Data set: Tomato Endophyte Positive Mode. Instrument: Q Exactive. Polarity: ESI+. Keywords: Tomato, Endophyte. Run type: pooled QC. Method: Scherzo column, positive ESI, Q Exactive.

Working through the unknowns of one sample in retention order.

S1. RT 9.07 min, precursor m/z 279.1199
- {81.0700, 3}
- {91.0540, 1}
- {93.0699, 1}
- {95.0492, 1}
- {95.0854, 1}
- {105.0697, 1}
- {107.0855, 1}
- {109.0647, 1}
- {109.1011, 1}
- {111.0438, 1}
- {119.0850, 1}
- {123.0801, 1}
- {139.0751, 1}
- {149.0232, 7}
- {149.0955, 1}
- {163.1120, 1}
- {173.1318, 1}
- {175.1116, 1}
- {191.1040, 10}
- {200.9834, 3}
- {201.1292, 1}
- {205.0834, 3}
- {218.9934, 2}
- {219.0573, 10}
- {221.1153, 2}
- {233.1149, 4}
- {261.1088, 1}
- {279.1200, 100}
Likely formula C13H20O5 ([M+Na]+, ion C13H20NaO5+). Confidence 0.87.
Fragment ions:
- 279.1200 C13H20NaO5+ precursor
- 261.1088 C13H18NaO4+ loss of H2O
- 233.1149 C12H18NaO3+ loss of CH2O2
- 221.1153 C11H18NaO3+ loss of C2H2O2
- 205.0834 C10H14NaO3+ loss of C3H6O2
- 191.1040 C10H16NaO2+ loss of C3H4O3
- 175.1116 C12H15O+
- 163.1120 C11H15O+
- 149.0955 C10H13O+
- 149.0232 C8H5O3+
- 139.0751 C8H11O2+
- 123.0801 C8H11O+
- 119.0850 C9H11+
- 111.0438 C6H7O2+
- 109.1011 C8H13+
- 109.0647 C7H9O+
- 107.0855 C8H11+
- 105.0697 C8H9+
- 95.0854 C7H11+
- 95.0492 C6H7O+
- 93.0699 C7H9+
- 91.0540 C7H7+
- 81.0700 C6H9+

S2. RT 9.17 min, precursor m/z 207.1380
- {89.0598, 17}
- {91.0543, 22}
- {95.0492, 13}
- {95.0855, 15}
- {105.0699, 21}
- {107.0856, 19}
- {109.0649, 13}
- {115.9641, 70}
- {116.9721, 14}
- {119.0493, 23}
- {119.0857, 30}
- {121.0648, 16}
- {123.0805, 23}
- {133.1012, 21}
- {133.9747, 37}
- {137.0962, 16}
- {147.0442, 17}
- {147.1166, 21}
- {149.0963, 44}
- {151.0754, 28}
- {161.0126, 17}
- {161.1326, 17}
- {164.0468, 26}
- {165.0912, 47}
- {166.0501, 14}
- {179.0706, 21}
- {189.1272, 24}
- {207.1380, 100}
The ion is C13H19O2+. Confidence 0.99.
Fragment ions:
- 207.1380 C13H19O2+ precursor
- 189.1272 C13H17O+ loss of H2O
- 165.0912 C10H13O2+ loss of C3H6
- 161.1326 C12H17+ loss of CH2O2
- 151.0754 C9H11O2+ loss of C4H8
- 149.0963 C10H13O+ loss of C3H6O
- 147.1166 C11H15+ loss of C2H4O2
- 137.0962 C9H13O+ loss of C4H6O
- 133.1012 C10H13+ loss of C3H6O2
- 123.0805 C8H11O+ loss of C5H8O
- 121.0648 C8H9O+ loss of C5H10O
- 119.0857 C9H11+ loss of C4H8O2
- 119.0493 C8H7O+ loss of C5H12O
- 109.0649 C7H9O+ loss of C6H10O
- 107.0856 C8H11+
- 105.0699 C8H9+
- 95.0855 C7H11+
- 95.0492 C6H7O+
- 91.0543 C7H7+
Chance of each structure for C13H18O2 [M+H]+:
- CC1=CCC2(O1)C(C)=CC(=O)CC2(C)C, p=24%
- 2,6,6,10-tetramethyl-1-oxaspiro[4.5]deca-3,9-dien-8-one, CC1=CC(=O)CC(C)(C)C12C=CC(C)O2, p=5%
- 4-Oxo-b-ionone, CC(=O)C=CC1=C(C)C(=O)CCC1(C)C, p=4%
- not listed, p=67%

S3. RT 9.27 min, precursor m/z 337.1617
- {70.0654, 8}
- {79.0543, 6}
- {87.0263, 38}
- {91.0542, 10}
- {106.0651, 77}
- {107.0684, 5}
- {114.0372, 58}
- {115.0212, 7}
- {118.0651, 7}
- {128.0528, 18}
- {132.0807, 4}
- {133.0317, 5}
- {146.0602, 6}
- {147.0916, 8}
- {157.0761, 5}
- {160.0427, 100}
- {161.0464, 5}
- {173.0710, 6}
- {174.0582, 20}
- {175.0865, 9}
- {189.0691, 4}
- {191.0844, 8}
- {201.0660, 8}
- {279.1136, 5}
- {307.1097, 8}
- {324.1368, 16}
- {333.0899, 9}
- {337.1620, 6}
The ion is C16H26NaO6+. This scan alone may not settle the call. Some main peaks are unassigned, so the spectrum may be mixed.

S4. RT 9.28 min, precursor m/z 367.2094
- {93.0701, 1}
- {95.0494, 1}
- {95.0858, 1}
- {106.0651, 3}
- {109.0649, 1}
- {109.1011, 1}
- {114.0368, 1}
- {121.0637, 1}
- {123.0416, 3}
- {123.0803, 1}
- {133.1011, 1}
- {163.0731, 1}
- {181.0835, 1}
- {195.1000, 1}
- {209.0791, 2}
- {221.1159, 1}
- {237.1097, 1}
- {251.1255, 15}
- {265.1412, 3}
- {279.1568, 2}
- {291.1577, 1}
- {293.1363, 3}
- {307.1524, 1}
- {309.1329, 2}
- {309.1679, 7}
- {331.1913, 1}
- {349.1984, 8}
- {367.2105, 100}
Likely formula C18H32O6 ([M+Na]+, ion C18H32NaO6+). Confidence 0.82.
Fragment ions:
- 367.2105 C18H32NaO6+ precursor
- 349.1984 C18H30NaO5+ loss of H2O
- 307.1524 C15H24NaO5+ loss of C3H8O
- 293.1363 C14H22NaO5+ loss of C4H10O
- 279.1568 C14H24NaO4+ loss of C4H8O2
- 265.1412 C13H22NaO4+
- 251.1255 C12H20NaO4+
- 237.1097 C11H18NaO4+
- 221.1159 C11H18NaO3+
- 209.0791 C9H14NaO4+
- 195.1000 C9H16NaO3+
- 181.0835 C8H14NaO3+
- 163.0731 C8H12NaO2+
- 133.1011 C10H13+
- 123.0803 C8H11O+
- 123.0416 C5H8NaO2+
- 109.1011 C8H13+
- 109.0649 C7H9O+
- 95.0858 C7H11+
- 95.0494 C6H7O+
- 93.0701 C7H9+

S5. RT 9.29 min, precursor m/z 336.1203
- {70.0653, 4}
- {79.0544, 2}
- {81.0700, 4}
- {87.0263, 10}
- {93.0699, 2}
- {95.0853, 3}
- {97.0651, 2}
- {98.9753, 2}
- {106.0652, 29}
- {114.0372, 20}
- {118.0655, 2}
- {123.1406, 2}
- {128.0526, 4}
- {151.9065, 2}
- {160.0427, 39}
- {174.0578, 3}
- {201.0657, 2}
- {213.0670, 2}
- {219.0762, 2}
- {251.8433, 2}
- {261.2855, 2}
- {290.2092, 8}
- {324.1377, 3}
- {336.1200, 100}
The ion is C18H19NNaO4+. Another ion of the same compound would help confirm this.

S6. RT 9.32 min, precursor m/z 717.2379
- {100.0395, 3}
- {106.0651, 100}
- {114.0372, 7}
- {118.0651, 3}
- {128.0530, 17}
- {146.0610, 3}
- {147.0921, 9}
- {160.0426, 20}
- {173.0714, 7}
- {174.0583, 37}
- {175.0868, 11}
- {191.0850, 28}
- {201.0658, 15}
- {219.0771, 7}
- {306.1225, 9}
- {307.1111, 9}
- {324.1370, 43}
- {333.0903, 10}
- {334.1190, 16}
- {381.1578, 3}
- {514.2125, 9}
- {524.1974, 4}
[M+H]+ of C32H40N6O9S2; a weak lead is CC1(C)SC(CN(C(=O)O)C(=O)C(NC(=O)C(NC(=O)C(N)c2ccccc2)C2NC(C(=O)O)C(C)(C)S2)c2ccccc2)NC1C(=O)O or something close to it. Confidence 0.51.
Fragment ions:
- 219.0771 C11H11N2O3+
- 175.0868 C10H11N2O+
- 174.0583 C7H12NO2S+
- 173.0714 C10H9N2O+
- 160.0426 C6H10NO2S+
- 147.0921 C9H11N2+
- 128.0530 C6H10NS+
- 114.0372 C5H8NS+
- 106.0651 C7H8N+
Chance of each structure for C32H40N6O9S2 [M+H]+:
- CC1(C)SC(CN(C(=O)O)C(=O)C(NC(=O)C(NC(=O)C(N)c2ccccc2)C2NC(C(=O)O)C(C)(C)S2)c2ccccc2)NC1C(=O)O, p=40%
- CC1(C)SC(C(NC(=O)C(NC(=O)C(NC(=O)C(N)c2ccccc2)C2NC(C(=O)O)C(C)(C)S2)c2ccccc2)C(=O)O)NC1C(=O)O, p=16%
- not listed, p=44%

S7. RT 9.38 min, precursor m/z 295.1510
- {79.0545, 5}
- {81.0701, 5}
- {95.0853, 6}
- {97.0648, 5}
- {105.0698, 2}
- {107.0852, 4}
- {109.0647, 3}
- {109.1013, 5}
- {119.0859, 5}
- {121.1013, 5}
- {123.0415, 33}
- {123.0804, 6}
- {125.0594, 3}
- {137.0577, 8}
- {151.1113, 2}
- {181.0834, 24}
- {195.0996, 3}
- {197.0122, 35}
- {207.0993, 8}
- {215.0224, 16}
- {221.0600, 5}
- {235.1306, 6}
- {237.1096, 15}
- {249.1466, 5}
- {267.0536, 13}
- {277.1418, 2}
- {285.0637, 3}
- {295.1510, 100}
Best ion formula, uncertain: C14H24NaO5+. This scan alone may not settle the call. Confidence 0.72.
Fragment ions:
- 295.1510 C14H24NaO5+ precursor
- 277.1418 C14H22NaO4+ loss of H2O
- 249.1466 C13H22NaO3+ loss of CH2O2
- 237.1096 C11H18NaO4+ loss of C3H6O
- 235.1306 C12H20NaO3+ loss of C2H4O2
- 207.0993 C10H16NaO3+ loss of C4H8O2
- 195.0996 C9H16NaO3+
- 181.0834 C8H14NaO3+
- 151.1113 C10H15O+
- 137.0577 C6H10NaO2+
- 125.0594 C7H9O2+
- 123.0804 C8H11O+
- 123.0415 C5H8NaO2+
- 121.1013 C9H13+
- 119.0859 C9H11+
- 109.1013 C8H13+
- 109.0647 C7H9O+
- 107.0852 C8H11+
- 105.0698 C8H9+
- 97.0648 C6H9O+
- 95.0853 C7H11+
- 81.0701 C6H9+
- 79.0545 C6H7+

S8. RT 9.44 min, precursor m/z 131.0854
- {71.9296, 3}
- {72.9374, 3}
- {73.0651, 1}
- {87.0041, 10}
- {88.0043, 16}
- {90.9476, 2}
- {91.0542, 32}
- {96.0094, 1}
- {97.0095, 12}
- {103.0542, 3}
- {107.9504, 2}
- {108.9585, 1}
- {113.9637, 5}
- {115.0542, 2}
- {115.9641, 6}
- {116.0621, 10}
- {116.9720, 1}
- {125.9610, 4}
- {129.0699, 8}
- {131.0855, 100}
Best ion formula, uncertain: C10H11+.

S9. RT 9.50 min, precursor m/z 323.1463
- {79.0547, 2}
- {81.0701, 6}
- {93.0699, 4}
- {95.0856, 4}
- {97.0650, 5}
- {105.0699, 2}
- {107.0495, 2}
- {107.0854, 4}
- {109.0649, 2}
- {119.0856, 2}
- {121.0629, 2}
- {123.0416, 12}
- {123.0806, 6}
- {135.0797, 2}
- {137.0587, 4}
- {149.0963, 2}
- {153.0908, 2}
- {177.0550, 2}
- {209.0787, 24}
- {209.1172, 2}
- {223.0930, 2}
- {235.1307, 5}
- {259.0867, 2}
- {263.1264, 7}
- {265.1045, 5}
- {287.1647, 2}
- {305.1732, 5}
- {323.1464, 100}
Best ion formula, uncertain: C15H24NaO6+. Confidence 0.80.
Fragment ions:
- 323.1464 C15H24NaO6+ precursor
- 265.1045 C12H18NaO5+ loss of C3H6O
- 263.1264 C13H20NaO4+ loss of C2H4O2
- 235.1307 C12H20NaO3+ loss of C3H4O3
- 223.0930 C10H16NaO4+
- 209.1172 C12H17O3+
- 209.0787 C9H14NaO4+
- 177.0550 C10H9O3+
- 153.0908 C9H13O2+
- 149.0963 C10H13O+
- 135.0797 C9H11O+
- 123.0806 C8H11O+
- 123.0416 C5H8NaO2+
- 121.0629 C6H10NaO+
- 119.0856 C9H11+
- 109.0649 C7H9O+
- 107.0854 C8H11+
- 107.0495 C7H7O+
- 105.0699 C8H9+
- 97.0650 C6H9O+
- 95.0856 C7H11+
- 93.0699 C7H9+
- 81.0701 C6H9+
- 79.0547 C6H7+

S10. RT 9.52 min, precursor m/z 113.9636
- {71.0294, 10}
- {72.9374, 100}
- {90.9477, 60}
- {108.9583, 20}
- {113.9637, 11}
Probably not a sample metabolite as such: iron adduct ion, FeC2H4NO+. Confidence 0.97.

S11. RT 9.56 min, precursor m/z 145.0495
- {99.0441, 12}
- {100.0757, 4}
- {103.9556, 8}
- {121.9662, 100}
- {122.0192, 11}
The ion is C6H9O4+. Some main peaks are unassigned, so the spectrum may be mixed.

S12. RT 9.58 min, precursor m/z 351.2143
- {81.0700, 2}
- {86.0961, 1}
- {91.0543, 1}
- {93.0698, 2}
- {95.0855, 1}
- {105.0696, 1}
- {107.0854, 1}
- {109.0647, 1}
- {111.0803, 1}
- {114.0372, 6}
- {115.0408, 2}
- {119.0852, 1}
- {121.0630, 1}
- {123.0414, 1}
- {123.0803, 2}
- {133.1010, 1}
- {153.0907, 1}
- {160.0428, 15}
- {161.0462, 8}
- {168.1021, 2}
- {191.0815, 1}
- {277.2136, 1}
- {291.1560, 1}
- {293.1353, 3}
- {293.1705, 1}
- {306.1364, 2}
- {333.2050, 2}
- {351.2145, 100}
Best ion formula, uncertain: C20H31O5+. This scan alone may not settle the call.

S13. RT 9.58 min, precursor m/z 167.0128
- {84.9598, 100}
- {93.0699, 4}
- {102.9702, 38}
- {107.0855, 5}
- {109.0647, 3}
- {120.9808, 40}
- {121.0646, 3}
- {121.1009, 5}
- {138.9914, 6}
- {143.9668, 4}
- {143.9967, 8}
Reads as inorganic or metal-containing ion. Confidence 0.80.

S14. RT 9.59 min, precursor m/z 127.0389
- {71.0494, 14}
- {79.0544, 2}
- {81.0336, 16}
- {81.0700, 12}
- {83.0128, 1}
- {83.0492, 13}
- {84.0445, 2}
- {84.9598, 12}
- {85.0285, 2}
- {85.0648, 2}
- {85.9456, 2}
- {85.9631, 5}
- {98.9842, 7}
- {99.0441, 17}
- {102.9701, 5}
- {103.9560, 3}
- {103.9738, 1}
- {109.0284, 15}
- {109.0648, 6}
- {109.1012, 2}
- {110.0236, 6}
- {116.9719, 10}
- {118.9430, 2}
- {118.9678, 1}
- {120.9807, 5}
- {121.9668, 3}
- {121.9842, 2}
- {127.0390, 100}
The ion is C6H7O3+. This scan alone may not settle the call.

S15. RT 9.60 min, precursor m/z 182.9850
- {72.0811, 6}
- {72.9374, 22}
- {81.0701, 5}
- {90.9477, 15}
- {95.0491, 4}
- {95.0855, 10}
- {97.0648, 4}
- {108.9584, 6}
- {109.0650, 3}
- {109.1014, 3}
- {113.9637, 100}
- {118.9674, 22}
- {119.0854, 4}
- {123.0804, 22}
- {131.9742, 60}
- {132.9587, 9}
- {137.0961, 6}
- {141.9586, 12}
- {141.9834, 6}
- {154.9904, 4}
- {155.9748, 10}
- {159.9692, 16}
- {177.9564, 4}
Reads as inorganic or metal-containing ion. Confidence 0.80.

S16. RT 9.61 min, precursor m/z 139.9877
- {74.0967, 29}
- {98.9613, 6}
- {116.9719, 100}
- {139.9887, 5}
Reads as inorganic or metal-containing ion. Confidence 0.80.

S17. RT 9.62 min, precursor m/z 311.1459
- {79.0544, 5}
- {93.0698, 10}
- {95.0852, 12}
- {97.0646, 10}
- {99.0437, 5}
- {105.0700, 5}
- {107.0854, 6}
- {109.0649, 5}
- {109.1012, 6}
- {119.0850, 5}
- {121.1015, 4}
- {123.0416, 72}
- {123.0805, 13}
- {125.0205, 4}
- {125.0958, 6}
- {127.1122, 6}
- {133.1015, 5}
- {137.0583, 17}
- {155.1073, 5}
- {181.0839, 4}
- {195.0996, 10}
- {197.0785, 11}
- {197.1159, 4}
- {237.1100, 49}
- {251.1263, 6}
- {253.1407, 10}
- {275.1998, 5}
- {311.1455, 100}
Likely formula C14H24O6 ([M+Na]+, ion C14H24NaO6+). This scan alone may not settle the call. Confidence 0.78.
Fragment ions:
- 311.1455 C14H24NaO6+ precursor
- 253.1407 C12H22NaO4+ loss of C2H2O2
- 251.1263 C12H20NaO4+ loss of C2H4O2
- 237.1100 C11H18NaO4+ loss of C3H6O2
- 197.1159 C9H18NaO3+
- 197.0785 C8H14NaO4+
- 195.0996 C9H16NaO3+
- 181.0839 C8H14NaO3+
- 155.1073 C9H15O2+
- 137.0583 C6H10NaO2+
- 133.1015 C10H13+
- 127.1122 C8H15O+
- 125.0958 C8H13O+
- 125.0205 C4H6NaO3+
- 123.0805 C8H11O+
- 123.0416 C5H8NaO2+
- 121.1015 C9H13+
- 119.0850 C9H11+
- 109.1012 C8H13+
- 109.0649 C7H9O+
- 107.0854 C8H11+
- 105.0700 C8H9+
- 99.0437 C5H7O2+
- 97.0646 C6H9O+
- 95.0852 C7H11+
- 93.0698 C7H9+
- 79.0544 C6H7+

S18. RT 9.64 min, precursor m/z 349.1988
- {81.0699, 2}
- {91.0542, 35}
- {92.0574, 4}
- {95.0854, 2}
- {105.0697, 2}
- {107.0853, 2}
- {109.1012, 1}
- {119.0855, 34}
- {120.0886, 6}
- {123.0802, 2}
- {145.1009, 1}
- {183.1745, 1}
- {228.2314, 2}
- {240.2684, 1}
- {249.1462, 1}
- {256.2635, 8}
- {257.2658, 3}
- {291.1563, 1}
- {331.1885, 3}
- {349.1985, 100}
Best ion formula, uncertain: C18H30NaO5+. Confidence 0.50.
Fragment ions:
- 349.1985 C18H30NaO5+ precursor
- 331.1885 C18H28NaO4+ loss of H2O
- 123.0802 C8H11O+
- 119.0855 C9H11+
- 107.0853 C8H11+
- 105.0697 C8H9+
- 95.0854 C7H11+
- 91.0542 C7H7+
- 81.0699 C6H9+

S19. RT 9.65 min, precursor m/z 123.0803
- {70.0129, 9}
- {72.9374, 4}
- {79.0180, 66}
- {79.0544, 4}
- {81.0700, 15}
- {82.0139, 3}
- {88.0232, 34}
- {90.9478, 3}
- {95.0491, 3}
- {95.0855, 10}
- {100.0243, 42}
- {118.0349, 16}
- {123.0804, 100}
Likely formula C8H10O ([M+H]+, ion C8H11O+).
